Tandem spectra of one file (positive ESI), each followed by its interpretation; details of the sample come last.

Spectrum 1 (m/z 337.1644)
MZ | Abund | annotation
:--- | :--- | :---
57.0704 | 433 | C4H9+
83.0493 | 103 | C5H7O+
101.0598 | 88 | C5H9O2+
115.0754 | 151 | C6H11O2+
121.0649 | 156 | C8H9O+
145.0647 | 62 | C10H9O+
149.0968 | 90 | C10H13O+
165.0548 | 55 | C9H9O3+
177.0912 | 542 | C11H13O2+
189.0912 | 73 | C12H13O2+
205.0863 | 318 | C12H13O3+
217.0868 | 189 | C13H13O3+
233.0809 | 160 | C13H13O4+
235.0969 | 67 | C13H15O4+
237.1107 | 132 | 
259.1324 | 233 | C16H19O3+ loss of C2H6O3
273.1476 | 80 | C17H21O3+ loss of CH2O2 + H2O
277.1431 | 68 | C16H21O4+ loss of C2H4O2
281.0993 | 868 | 
282.1029 | 61 | 
301.1421 | 94 | 
337.1645 | 1000 | C18H25O6+ precursor
C18H25O6+; most likely C18H24O6 as [M+H]+. No structure assigned. (p = 0.83). Retention 3.2 min.

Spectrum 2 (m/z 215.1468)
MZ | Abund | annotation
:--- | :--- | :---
55.0548 | 17 | C4H7+
57.0704 | 139 | C4H9+
69.0702 | 53 | C5H9+
77.0059 | 83 | C2H5OS+
81.0701 | 59 | C6H9+
83.0857 | 110 | C6H11+
91.0213 | 48 | C3H7OS+
95.0857 | 162 | C7H11+
97.1013 | 29 | C7H13+
99.0806 | 92 | C6H11O+
105.0372 | 20 | C4H9OS+
109.1013 | 152 | C8H13+
121.1012 | 18 | C9H13+ loss of C3H10OS
123.0805 | 16 | C8H11O+ loss of C4H12S
123.1168 | 41 | C9H15+ loss of C3H8OS
137.1326 | 31 | C10H17+ loss of C2H6OS
151.1483 | 25 | C11H19+ loss of CH4OS
151.9384 | 25 | 
155.1432 | 51 | C10H19O+ loss of C2H4S
165.1642 | 49 | C12H21+ loss of H2OS
197.1537 | 33 | 
215.1468 | 1000 | C12H23OS+ precursor
Ion formula probably C12H23OS+. (p = 0.65). Retention 3.2 min.

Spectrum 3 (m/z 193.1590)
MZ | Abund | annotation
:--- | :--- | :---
57.0705 | 85 | C4H9+
58.0657 | 325 | 
67.0547 | 119 | C5H7+
81.0702 | 203 | C6H9+
83.0493 | 63 | C5H7O+
91.0544 | 78 | C7H7+
93.0701 | 170 | C7H9+
95.0857 | 302 | C7H11+ loss of C6H10O
105.0703 | 109 | C8H9+ loss of C5H12O
107.0858 | 160 | C8H11+ loss of C5H10O
109.0649 | 56 | C7H9O+ loss of C6H12
109.1014 | 192 | C8H13+ loss of C5H8O
119.0858 | 210 | C9H11+ loss of C4H10O
121.1013 | 92 | C9H13+ loss of C4H8O
123.0807 | 64 | C8H11O+ loss of C5H10
133.1013 | 233 | C10H13+ loss of C3H8O
135.0443 | 1000 | 
135.1170 | 149 | C10H15+ loss of C3H6O
147.1169 | 126 | C11H15+ loss of C2H6O
149.1330 | 142 | C11H17+ loss of C2H4O
175.1485 | 598 | C13H19+ loss of H2O
193.1589 | 629 | C13H21O+ precursor
The ion is C13H21O+. Possibly formed in the source. (p = 1.00). Retention 3.3 min.

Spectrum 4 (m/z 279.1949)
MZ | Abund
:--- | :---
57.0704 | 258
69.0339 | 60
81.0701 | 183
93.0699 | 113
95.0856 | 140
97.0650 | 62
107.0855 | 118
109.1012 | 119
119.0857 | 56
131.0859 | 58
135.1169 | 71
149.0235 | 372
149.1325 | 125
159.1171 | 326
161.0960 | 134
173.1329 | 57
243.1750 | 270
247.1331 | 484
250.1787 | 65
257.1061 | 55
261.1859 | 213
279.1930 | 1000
Neutral losses: 2 H2O to 243.1750. Small ions: 173.1329 C13H17+, 159.1171 C12H15+, 149.1325 C11H17+, 135.1169 C10H15+, 131.0859 C10H11+, 119.0857 C9H11+, 109.1012 C8H13+, 107.0855 C8H11+, 97.0650 C6H9O+, 95.0856 C7H11+, 93.0699 C7H9+, 81.0701 C6H9+, 69.0339 C4H5O+, 57.0704 C4H9+. Retention 3.2 min.

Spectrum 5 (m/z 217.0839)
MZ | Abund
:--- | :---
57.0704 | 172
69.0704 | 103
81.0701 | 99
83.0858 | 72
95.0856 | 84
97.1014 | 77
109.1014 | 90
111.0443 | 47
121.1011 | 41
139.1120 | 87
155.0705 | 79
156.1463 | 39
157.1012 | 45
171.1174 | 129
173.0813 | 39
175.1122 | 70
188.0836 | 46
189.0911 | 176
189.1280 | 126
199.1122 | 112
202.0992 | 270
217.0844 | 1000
The ion is C11H14NaO3+. This ion alone may not settle the call. Retention 3.2 min.

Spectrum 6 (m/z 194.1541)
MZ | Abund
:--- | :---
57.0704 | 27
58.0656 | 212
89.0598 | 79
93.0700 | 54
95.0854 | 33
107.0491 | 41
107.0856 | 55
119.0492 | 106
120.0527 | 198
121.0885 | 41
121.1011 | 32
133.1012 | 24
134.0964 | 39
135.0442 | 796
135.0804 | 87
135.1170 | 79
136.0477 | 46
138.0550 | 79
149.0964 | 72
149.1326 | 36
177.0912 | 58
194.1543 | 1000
The ion is C12H20NO+. Retention 3.2 min.

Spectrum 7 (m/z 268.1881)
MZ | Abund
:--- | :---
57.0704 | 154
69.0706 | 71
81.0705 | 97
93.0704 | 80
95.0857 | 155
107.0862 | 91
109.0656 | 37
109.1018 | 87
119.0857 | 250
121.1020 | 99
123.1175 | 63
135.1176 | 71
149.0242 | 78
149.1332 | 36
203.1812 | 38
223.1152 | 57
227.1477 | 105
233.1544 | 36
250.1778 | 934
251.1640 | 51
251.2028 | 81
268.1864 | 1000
Ranked ion formulas (unconfirmed): C13H27NNaO3+ (73% of fragment height). Neutral losses: H2O to 250.1778. Small ions: 69.0706 C5H9+, 57.0704 C4H9+. Retention 3.3 min.

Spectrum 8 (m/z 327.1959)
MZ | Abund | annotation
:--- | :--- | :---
57.0704 | 1000 | C4H9+
69.0702 | 67 | C5H9+
81.0703 | 173 | C6H9+
83.0859 | 100 | C6H11+
89.0600 | 100 | 
93.0705 | 59 | C7H9+
95.0858 | 95 | C7H11+
101.0712 | 218 | 
107.0860 | 71 | C8H11+
109.1014 | 81 | C8H13+
121.1020 | 79 | C9H13+
123.1175 | 66 | C9H15+
129.0659 | 57 | 
133.0863 | 81 | 
151.0394 | 63 | C8H7O3+
161.0938 | 98 | 
207.1022 | 102 | C12H15O3+
225.1130 | 72 | 
239.1077 | 241 | C16H15O2+ loss of C5H12O
247.1703 | 61 | C16H23O2+ loss of C5H4O
253.1070 | 78 | 
263.2010 | 59 | 
Ion formula probably C21H27O3+. (p = 0.85). Retention 3.2 min.

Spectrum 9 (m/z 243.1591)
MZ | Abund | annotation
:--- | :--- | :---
67.0546 | 97 | C5H7+
69.0703 | 96 | C5H9+
81.0701 | 232 | C6H9+
83.0857 | 116 | C6H11+
95.0856 | 357 | C7H11+
97.0650 | 104 | C6H9O+
105.0700 | 131 | C8H9+
107.0855 | 93 | C8H11+
119.0857 | 191 | C9H11+
121.1012 | 137 | C9H13+
123.0806 | 143 | C8H11O+
133.1013 | 150 | C10H13+
135.1170 | 120 | C10H15+
137.1326 | 137 | C10H17+
147.1168 | 102 | C11H15+ loss of C2H8O4
161.1326 | 788 | C12H17+ loss of CH6O4
171.1167 | 173 | C13H15+ loss of H8O4
179.1432 | 500 | C12H19O+ loss of CH2O2 + H2O
189.1275 | 282 | C13H17O+ loss of 3 H2O
207.1384 | 173 | C13H19O2+ loss of 2 H2O
225.1485 | 121 | C13H21O3+ loss of H2O
243.1591 | 1000 | C13H23O4+ precursor
A weak lead: FA 13:2;O2, C13H22O4, [M+H]+. (p = 0.51). Retention 3.1 min.

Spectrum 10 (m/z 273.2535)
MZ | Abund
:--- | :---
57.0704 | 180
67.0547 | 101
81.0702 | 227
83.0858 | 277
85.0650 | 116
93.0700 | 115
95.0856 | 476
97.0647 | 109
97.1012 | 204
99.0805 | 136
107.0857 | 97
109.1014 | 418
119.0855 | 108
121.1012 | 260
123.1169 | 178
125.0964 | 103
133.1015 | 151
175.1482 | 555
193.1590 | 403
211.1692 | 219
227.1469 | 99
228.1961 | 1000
Ranked ion formulas (unconfirmed): C15H33N2O2+ (81% of fragment height). Neutral losses: C2H7N to 228.1961. Small ions: 123.1169 C9H15+, 109.1014 C8H13+, 99.0805 C6H11O+, 97.1012 C7H13+, 95.0856 C7H11+, 85.0650 C5H9O+, 83.0858 C6H11+, 67.0547 C5H7+, 57.0704 C4H9+. Retention 3.2 min.

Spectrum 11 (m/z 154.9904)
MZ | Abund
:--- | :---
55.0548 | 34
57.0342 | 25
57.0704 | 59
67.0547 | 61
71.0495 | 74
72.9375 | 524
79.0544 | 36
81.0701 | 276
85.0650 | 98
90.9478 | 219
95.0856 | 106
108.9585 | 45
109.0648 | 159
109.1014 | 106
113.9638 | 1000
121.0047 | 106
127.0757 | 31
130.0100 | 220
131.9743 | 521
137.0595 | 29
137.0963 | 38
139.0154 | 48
Likely iron adduct ion: FeC4H7N2O+. (p = 0.93). Retention 3.2 min.

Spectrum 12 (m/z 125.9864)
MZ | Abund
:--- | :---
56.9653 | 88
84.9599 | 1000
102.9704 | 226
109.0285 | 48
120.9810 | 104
Likely calcium adduct ion: CaC3H4NO2+. (p = 0.65). Retention 3.2 min.

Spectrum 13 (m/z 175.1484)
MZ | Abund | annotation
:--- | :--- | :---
55.0548 | 87 | C4H7+
57.0704 | 387 | C4H9+
69.0703 | 76 | C5H9+
74.9312 | 98 | 
81.0701 | 152 | C6H9+ loss of C7H10
83.0858 | 56 | C6H11+ loss of C7H8
87.0439 | 124 | 
91.0544 | 110 | C7H7+ loss of C6H12
92.9005 | 107 | 
93.0699 | 171 | C7H9+ loss of C6H10
95.0857 | 134 | C7H11+ loss of C6H8
105.0701 | 171 | C8H9+ loss of C5H10
107.0854 | 74 | C8H11+ loss of C5H8
111.0807 | 189 | 
119.0857 | 338 | C9H11+ loss of C4H8
125.0027 | 106 | 
129.0909 | 103 | 
133.1013 | 355 | C10H13+ loss of C3H6
133.9269 | 109 | 
147.1168 | 182 | C11H15+ loss of C2H4
151.9380 | 340 | 
175.1484 | 1000 | C13H19+ precursor
Ion formula probably C13H19+. Possibly formed in the source. (p = 0.90). Retention 3.3 min.

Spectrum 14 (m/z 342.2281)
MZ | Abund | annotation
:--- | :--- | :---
57.0704 | 236 | C4H9+
74.0969 | 21 | 
81.0702 | 74 | C6H9+
95.0859 | 25 | 
109.1019 | 23 | 
121.1015 | 22 | 
123.0803 | 23 | 
123.1171 | 83 | C9H15+
161.0930 | 94 | 
167.1074 | 27 | 
193.0864 | 75 | 
219.1385 | 64 | 
221.1176 | 399 | 
223.0963 | 231 | 
237.1484 | 136 | C14H21O3+
261.1488 | 22 | 
273.1375 | 21 | 
279.1591 | 1000 | C16H23O4+ loss of C2H9NO
279.1902 | 43 | 
280.1624 | 95 | 
291.1469 | 21 | 
297.1695 | 48 | C16H25O5+ loss of C2H7N
C18H32NO5+; most likely C18H28O5 as [M+NH4]+. No structure assigned. This scan alone may not settle the call. (p = 0.84). Retention 3.3 min.

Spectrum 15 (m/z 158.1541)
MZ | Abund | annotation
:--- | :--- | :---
55.9349 | 26 | 
57.0704 | 105 | C4H9+
76.9283 | 19 | 
97.0077 | 20 | 
102.0915 | 390 | C5H12NO+ loss of C4H8
103.0948 | 15 | 
106.9922 | 21 | 
116.1069 | 12 | 
125.0027 | 50 | 
128.9509 | 29 | 
135.9454 | 13 | 
146.9614 | 19 | 
153.9561 | 11 | 
158.1543 | 1000 | C9H20NO+ precursor
C9H20NO+; most likely C9H19NO as [M+H]+. No structure assigned. (p = 0.88). Retention 3.3 min.
Candidates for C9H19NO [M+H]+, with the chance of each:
  3-methyl-N-(2-methylpropyl)butanamide, CC(C)CNC(=O)CC(C)C: 0.06
  N-(2-methylpropyl)pentanamide, CCCCC(=O)NCC(C)C: 0.06
  N,N-dibutylformamide, CCCCN(C=O)CCCC: 0.05
  other: 0.83

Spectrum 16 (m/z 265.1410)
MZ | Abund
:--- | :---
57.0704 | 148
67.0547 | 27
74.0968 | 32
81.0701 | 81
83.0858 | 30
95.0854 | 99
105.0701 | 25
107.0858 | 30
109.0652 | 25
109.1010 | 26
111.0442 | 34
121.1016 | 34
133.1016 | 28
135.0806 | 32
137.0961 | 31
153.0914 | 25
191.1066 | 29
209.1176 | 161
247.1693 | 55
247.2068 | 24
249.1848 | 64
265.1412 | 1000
Small ions: 121.1016 C9H13+, 111.0442 C6H7O2+, 109.1010 C8H13+, 109.0652 C7H9O+, 107.0858 C8H11+, 95.0854 C7H11+, 83.0858 C6H11+, 81.0701 C6H9+, 74.0968 C4H12N+, 67.0547 C5H7+, 57.0704 C4H9+. Retention 3.2 min.

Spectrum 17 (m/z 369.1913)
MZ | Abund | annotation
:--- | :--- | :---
57.0704 | 335 | C4H9+
59.0611 | 42 | 
73.0656 | 43 | C4H9O+
81.0703 | 60 | C6H9+
97.0652 | 36 | 
107.0865 | 39 | 
109.0653 | 45 | C7H9O+
121.1016 | 56 | C9H13+
123.1173 | 126 | C9H15+
133.1017 | 58 | C10H13+
149.0967 | 39 | 
151.1121 | 1000 | C10H15O+
152.1161 | 45 | 
161.0971 | 40 | 
167.1079 | 143 | 
175.1487 | 711 | C13H19+
176.1521 | 95 | 
179.1069 | 125 | C11H15O2+
195.1022 | 41 | C11H15O3+
197.1180 | 39 | 
235.1707 | 62 | C15H23O2+
291.1595 | 38 | 
C19H29O7+; most likely C19H28O7 as [M+H]+. No structure assigned. (p = 0.86). Retention 3.3 min.

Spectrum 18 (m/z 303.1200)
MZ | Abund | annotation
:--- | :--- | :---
57.0704 | 135 | C4H9+
69.0703 | 38 | C5H9+
81.0702 | 72 | C6H9+
83.0859 | 37 | C6H11+
95.0856 | 94 | C7H11+
107.0857 | 41 | C8H11+
109.1015 | 44 | C8H13+
121.1013 | 121 | C9H13+
167.1072 | 56 | C10H15O2+
175.0153 | 98 | 
181.1223 | 167 | C11H17O2+
203.1797 | 52 | 
219.0996 | 51 | C11H16NaO3+ loss of C4H4O2
221.1905 | 37 | 
231.0797 | 105 | 
244.1333 | 73 | 
245.0785 | 58 | C12H14NaO4+ loss of C3H6O
246.0863 | 659 | C12H15NaO4+•
247.0918 | 46 | 
249.1847 | 39 | 
285.2056 | 114 | 
303.1199 | 1000 | C15H20NaO5+ precursor
C15H20NaO5+; most likely C15H20O5 as [M+Na]+. No structure assigned. (p = 0.87). Retention 3.2 min.

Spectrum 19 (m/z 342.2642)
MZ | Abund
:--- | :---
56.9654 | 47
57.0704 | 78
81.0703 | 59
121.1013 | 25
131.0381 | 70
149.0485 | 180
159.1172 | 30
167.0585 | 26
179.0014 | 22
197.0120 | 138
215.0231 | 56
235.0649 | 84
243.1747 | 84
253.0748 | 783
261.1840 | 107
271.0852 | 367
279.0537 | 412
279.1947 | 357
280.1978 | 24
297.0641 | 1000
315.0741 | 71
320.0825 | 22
Ion formula probably C19H36NO4+. Much of the strong signal is not assigned to this ion. Retention 3.2 min.

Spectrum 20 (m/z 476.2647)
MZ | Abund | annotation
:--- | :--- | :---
69.0338 | 83 | C4H5O+
83.0495 | 28 | 
85.0287 | 23 | 
107.0857 | 46 | C8H11+
111.0441 | 27 | 
117.0699 | 365 | C9H9+
119.0857 | 1000 | C9H11+
120.0894 | 27 | 
129.0547 | 72 | C6H9O3+
133.0648 | 203 | C9H9O+
135.0806 | 571 | C9H11O+
151.0758 | 142 | C9H11O2+
251.1444 | 47 | C18H19O+
267.1385 | 80 | C18H19O2+
269.0448 | 58 | 
279.1220 | 24 | 
297.1335 | 51 | C15H21O6+
349.1774 | 58 | 
431.2079 | 54 | C24H31O7+ loss of C2H7N
476.2717 | 20 | 
Ion formula probably C26H38NO7+. (p = 0.61). Retention 3.2 min.

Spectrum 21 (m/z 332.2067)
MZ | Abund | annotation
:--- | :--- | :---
57.0704 | 37 | 
107.0856 | 20 | 
137.0962 | 146 | C9H13O+
169.0861 | 291 | C9H13O3+
179.0705 | 432 | C10H11O3+
179.1064 | 154 | C11H15O2+
180.0741 | 24 | 
197.0810 | 1000 | 
198.0844 | 53 | 
213.1125 | 57 | C11H17O4+
241.1072 | 186 | 
259.1176 | 547 | C12H19O6+ loss of C4H11N
260.1206 | 40 | 
C16H30NO6+; most likely C16H26O6 as [M+NH4]+. No structure assigned. (p = 0.97). Retention 3.1 min.

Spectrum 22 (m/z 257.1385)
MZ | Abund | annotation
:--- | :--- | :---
57.0704 | 1000 | C4H9+
69.0703 | 103 | C5H9+
81.0701 | 225 | C6H9+
83.0857 | 54 | C6H11+
85.0651 | 129 | C5H9O+
95.0856 | 105 | C7H11+
97.0648 | 62 | C6H9O+
102.0915 | 310 | 
103.0754 | 91 | C5H11O2+
109.0648 | 75 | C7H9O+
109.1015 | 89 | C8H13+
121.1008 | 90 | C9H13+
123.1169 | 218 | C9H15+
127.0752 | 78 | C7H11O2+
129.0912 | 185 | C7H13O2+
155.0705 | 136 | C8H11O3+
175.1484 | 64 | 
193.1387 | 174 | 
193.1590 | 80 | 
202.1077 | 87 | 
217.0839 | 882 | 
221.1545 | 85 | 
Ion formula probably C13H21O5+. (p = 0.63). Retention 3.2 min.
Candidates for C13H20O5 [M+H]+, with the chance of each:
  CC(=O)C1(C)C(=O)OC(OC(=O)C(C)(C)C)C1C: 0.10
  CC(C)(C)C(=O)OCC1OC(=O)C2CC(O)C12C: 0.07
  other: 0.83

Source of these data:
Source given for the study: environmental samples
Mass spectrometer: Q Exactive
Preparation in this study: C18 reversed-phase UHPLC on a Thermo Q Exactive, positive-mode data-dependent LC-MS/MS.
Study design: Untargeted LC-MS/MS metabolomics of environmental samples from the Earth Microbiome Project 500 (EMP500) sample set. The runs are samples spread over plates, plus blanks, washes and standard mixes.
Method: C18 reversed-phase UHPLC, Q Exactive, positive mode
Dataset: EMP 500 Metabolomics
Repository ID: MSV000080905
